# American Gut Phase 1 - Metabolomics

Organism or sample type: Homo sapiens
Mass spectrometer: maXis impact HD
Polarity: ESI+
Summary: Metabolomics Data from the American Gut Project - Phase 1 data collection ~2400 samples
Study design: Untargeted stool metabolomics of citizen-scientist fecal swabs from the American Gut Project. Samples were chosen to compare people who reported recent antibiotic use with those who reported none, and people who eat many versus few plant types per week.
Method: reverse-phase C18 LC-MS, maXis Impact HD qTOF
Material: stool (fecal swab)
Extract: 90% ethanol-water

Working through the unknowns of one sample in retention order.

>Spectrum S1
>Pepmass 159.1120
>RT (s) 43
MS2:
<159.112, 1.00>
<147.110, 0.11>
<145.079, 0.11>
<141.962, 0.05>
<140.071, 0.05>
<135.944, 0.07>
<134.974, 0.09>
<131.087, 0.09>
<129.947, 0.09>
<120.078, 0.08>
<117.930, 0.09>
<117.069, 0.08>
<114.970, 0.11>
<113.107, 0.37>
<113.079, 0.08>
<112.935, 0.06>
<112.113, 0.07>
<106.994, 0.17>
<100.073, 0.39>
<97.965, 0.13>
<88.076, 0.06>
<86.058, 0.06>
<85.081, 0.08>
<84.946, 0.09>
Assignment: The ion is C7H15N2O2+. This scan alone may not settle the call.

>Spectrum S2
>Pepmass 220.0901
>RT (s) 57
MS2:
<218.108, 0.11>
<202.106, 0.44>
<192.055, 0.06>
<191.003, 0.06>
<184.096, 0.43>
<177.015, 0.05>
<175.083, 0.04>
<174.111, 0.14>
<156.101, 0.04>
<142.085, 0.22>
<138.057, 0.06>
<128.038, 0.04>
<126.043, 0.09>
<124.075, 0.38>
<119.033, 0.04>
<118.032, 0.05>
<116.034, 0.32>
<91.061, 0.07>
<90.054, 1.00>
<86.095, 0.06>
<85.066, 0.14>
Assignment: Low-mass fragments fit 90.054 C3H8NO2+.

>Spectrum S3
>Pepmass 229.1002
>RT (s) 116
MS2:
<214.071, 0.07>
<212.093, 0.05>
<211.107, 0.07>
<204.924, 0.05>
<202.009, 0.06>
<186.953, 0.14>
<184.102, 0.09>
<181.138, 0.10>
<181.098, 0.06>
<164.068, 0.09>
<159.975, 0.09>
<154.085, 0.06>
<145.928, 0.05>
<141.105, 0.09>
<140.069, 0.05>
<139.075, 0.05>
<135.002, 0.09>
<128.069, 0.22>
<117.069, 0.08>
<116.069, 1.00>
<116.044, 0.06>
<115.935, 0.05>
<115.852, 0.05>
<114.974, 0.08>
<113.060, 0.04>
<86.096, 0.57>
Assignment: Ion formula probably C10H17N2O2S+. This spectrum alone may not be enough to confirm it. (p = 0.66).
Structure candidates for C10H16N2O2S [M+H]+, most likely first: cyclo(methionylpropyl), CSCCC1NC(=O)C2CCCN2C1=O: 21%; other: 79%
Annotated peaks: 154.085 C8H12NO2+ (loss of C2H5NS); 140.069 C7H10NO2+ (loss of C3H7NS); 139.075 C8H11O2+ (loss of C2H6N2S); 128.069 C6H10NO2+ (loss of C4H7NS); 117.069 C9H9+ (loss of CH8N2O2S); 116.069 C5H10NO2+ (loss of C5H7NS); 86.096 C5H12N+ (loss of C5H5NO2S)

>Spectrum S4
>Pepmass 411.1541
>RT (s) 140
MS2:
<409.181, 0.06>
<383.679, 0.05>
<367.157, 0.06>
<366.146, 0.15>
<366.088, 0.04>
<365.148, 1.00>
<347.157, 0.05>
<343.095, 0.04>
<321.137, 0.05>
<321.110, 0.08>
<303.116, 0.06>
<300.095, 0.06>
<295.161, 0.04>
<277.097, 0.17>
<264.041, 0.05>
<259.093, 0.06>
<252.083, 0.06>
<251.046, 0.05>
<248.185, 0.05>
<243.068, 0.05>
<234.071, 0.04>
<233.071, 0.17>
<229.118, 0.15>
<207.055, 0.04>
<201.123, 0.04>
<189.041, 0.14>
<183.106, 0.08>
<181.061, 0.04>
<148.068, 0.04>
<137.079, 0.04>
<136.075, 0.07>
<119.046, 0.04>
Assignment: Ion C22H23N2O6+, likely [M+H]+ of C22H22N2O6; structure open. (p = 0.78).
Structure candidates for C22H22N2O6 [M+H]+, most likely first: COc1cccc(C2NC(C)(C(=O)O)C3C(=O)N(Cc4ccccc4)C(=O)C23)c1O: 20%; COc1cccc(C2NC(Cc3ccccc3)(C(=O)O)C3C(=O)N(C)C(=O)C23)c1O: 19%; CCC1(C(=O)O)NC(c2cccc(OC)c2O)C2C(=O)N(c3ccccc3)C(=O)C21: 13%; other: 48%
Annotated peaks: 365.148 C21H21N2O4+ (loss of CH2O2); 321.110 C20H17O4+ (loss of C2H6N2O2); 259.093 C15H15O4+ (loss of C7H8N2O2); 189.041 C10H7NO3+•; 136.075 C8H10NO+

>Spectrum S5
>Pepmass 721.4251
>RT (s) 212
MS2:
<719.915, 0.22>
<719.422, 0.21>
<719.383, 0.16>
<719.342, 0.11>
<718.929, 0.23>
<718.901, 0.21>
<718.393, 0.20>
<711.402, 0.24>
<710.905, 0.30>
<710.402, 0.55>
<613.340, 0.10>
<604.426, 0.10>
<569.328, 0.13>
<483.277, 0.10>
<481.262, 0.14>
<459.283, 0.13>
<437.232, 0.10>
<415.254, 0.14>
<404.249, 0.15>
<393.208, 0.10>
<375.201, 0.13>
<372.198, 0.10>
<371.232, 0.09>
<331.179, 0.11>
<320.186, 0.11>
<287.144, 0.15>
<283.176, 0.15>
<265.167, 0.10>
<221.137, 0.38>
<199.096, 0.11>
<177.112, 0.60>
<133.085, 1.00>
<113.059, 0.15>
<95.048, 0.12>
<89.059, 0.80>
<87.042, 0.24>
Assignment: Low-mass fragments fit 89.059 C4H9O2+, 87.042 C4H7O2+. Possible markers: 89.059 (polyethylene glycol unit).

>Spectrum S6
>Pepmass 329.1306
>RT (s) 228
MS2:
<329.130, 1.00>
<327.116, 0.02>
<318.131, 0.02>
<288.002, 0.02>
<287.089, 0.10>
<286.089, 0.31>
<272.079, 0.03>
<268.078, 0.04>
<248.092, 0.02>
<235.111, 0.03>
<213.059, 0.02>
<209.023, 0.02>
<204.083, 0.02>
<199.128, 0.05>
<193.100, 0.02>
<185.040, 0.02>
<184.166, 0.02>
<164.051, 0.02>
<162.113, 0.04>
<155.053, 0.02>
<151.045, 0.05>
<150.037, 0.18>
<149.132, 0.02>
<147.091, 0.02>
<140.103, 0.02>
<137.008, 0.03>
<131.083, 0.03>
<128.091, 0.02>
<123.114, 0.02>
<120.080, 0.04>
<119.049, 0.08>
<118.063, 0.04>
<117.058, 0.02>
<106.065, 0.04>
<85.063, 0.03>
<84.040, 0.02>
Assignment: Ion formula probably C18H21N2O2S+.

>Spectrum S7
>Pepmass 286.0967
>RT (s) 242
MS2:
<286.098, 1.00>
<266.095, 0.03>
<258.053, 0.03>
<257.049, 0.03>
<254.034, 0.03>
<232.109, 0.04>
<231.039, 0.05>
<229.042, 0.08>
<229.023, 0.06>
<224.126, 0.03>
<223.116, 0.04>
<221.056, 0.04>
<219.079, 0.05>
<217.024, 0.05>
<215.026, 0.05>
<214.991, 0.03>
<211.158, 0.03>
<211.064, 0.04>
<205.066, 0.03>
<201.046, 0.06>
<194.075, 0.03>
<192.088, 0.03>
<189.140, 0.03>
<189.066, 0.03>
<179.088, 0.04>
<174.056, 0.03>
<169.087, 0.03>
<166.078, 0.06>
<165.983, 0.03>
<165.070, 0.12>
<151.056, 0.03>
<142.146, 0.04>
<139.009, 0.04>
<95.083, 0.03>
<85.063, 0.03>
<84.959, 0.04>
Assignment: Precursor loses C2H5NO2 to 211.064.

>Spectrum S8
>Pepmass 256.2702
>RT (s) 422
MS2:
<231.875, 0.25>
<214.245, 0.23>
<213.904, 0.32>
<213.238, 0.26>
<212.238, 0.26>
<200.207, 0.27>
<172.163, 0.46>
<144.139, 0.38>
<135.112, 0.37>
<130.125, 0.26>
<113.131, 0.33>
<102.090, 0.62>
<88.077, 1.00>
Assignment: Precursor loses C4H8 to 200.207.

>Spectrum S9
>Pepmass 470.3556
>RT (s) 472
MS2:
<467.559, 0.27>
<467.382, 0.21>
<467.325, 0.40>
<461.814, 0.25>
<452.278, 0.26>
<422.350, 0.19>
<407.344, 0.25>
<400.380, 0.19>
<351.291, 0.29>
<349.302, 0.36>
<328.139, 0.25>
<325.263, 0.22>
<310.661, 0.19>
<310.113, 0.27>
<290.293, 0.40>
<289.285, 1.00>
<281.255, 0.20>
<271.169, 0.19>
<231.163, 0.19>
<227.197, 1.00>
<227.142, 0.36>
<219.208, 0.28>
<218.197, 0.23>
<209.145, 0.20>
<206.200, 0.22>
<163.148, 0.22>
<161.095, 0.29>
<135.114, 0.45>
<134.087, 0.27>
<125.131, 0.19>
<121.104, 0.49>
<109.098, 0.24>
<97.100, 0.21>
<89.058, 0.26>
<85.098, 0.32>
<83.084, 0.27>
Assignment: Precursor loses CH4S to 422.350. Low-mass fragments fit 125.131 C9H17+, 97.100 C7H13+.
